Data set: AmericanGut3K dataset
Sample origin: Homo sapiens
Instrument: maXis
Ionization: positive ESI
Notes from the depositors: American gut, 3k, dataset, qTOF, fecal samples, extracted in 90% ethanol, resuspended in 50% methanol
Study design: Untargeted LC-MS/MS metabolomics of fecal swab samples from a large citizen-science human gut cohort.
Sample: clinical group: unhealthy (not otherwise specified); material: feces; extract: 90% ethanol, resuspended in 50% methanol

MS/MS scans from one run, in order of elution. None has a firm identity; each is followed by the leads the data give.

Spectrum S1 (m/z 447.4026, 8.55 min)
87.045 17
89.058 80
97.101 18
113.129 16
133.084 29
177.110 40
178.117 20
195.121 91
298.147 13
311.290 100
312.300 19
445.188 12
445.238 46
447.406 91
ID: By mass alone: 97.101 C7H13+, 89.058 C4H9O2+, 87.045 C4H7O2+. Often a marker: 89.058 (polyethylene glycol unit); isomers are possible.

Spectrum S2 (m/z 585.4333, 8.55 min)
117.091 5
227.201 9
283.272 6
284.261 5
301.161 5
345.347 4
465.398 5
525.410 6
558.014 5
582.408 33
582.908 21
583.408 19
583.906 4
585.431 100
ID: Best ion formula, uncertain: C40H57O3+. This scan alone may not settle the call.

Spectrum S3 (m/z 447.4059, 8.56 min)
85.099 14 C6H13+
89.058 87
107.068 21
133.085 38
151.095 11 C6H15O4+
177.108 25
195.123 66 C8H19O5+
226.044 11
253.296 14
311.296 30
312.301 14
341.335 16
445.238 19
447.405 100 precursor
ID: Likely formula C26H54O5 ([M+H]+, ion C26H55O5+). This scan alone may not settle the call. Estimated probability 0.70.
Candidates for C26H54O5 [M+H]+, with the chance of each: 2-[2-[2-(2-octadecoxyethoxy)ethoxy]ethoxy]ethanol, CCCCCCCCCCCCCCCCCCOCCOCCOCCOCCO 24%; 1-[2-[2-[2-(2-octoxyethoxy)ethoxy]ethoxy]ethoxy]decane, CCCCCCCCCCOCCOCCOCCOCCOCCCCCCCC 3%; none of these 73%

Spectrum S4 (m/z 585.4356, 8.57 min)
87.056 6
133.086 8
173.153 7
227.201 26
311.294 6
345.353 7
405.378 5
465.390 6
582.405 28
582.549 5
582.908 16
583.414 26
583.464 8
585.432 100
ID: Best ion formula, uncertain: C33H61O8+. This scan alone may not settle the call.

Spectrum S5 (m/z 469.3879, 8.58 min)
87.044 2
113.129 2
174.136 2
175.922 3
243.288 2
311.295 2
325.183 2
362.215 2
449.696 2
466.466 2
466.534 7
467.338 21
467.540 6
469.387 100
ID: Best ion formula, uncertain: C26H54NaO5+. Another ion of the same compound would help confirm this.

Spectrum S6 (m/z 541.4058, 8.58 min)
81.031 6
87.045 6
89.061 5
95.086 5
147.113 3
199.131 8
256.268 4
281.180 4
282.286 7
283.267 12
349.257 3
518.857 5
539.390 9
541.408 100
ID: By mass alone: 95.086 C7H11+.

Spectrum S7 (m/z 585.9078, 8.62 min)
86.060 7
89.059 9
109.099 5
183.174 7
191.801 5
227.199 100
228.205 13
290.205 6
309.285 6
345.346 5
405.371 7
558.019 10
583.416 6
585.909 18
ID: By mass alone: 89.059 C4H9O2+, 86.060 C4H8NO+.

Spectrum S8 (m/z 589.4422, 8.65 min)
86.059 17
99.079 20 C6H11O+
115.108 29
117.089 72 C6H13O2+
173.151 18 C10H21O2+
174.144 13
175.130 44
199.170 19 C12H23O2+
227.200 100 C14H27O2+
228.198 13
233.175 39 C12H25O4+
310.310 32
339.325 38 C22H43O2+
586.404 23
ID: Best ion formula, uncertain: C36H61O6+. This scan alone may not settle the call. Estimated probability 0.78.
